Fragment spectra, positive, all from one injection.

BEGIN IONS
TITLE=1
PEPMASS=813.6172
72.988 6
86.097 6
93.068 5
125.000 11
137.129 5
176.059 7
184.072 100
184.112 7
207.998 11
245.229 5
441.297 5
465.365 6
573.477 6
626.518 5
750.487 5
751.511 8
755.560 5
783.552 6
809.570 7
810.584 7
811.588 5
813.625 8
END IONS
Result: A weak lead: PC 38:3, C46H86NO8P, [M+H]+. The selected precursor is its M+1 isotope peak. Retention 707 s.

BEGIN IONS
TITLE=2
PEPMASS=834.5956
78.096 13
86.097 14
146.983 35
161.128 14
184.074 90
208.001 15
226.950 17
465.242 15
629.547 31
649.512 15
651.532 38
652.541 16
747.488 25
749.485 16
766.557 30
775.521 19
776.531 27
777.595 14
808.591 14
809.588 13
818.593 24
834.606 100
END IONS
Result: Likely the lipid PC 40:6 (C48H84NO8P, [M+H]+). Retention 794 s.

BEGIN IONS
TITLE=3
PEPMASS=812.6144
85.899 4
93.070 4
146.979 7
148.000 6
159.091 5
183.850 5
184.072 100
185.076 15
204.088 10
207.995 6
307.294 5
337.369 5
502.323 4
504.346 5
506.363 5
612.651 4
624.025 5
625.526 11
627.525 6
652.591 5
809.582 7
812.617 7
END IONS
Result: Likely formula C46H86NO8P ([M+H]+, ion C46H87NO8P+). Retention 803 s.
Peaks: 812.617 = C46H87NO8P+ precursor; 506.363 = C26H53NO6P+; 504.346 = C26H51NO6P+; 204.088 = C8H14NO5+; 93.070 = C7H9+

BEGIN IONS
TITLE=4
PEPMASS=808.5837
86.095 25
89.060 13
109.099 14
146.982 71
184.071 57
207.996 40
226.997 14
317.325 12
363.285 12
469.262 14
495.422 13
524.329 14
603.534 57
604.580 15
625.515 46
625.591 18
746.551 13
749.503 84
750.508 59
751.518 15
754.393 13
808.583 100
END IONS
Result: Tentative composition C44H84NNaO8P+. Class: Glycerophospholipids. Retention 721 s.
Peaks: 808.583 = C44H84NNaO8P+ precursor; 750.508 = C40H74NNaO8P+ loss of C4H10; 524.329 = C23H52NNaO8P+; 363.285 = C21H40NaO3+; 146.982 = C2H5NaO4P+

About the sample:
Source: Homo sapiens
Mass spectrometer: maXis
Study design: Cross-sectional and some longitudinal sputum samples from adult patients were profiled by untargeted LC-MS/MS to relate sputum metabolome to disease severity and microbiome. Samples were extracted with ethyl acetate/methanol and with ethanol.
Method: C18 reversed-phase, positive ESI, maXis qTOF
Material: sputum
Project: Cross Sectional CF Sputum Samples
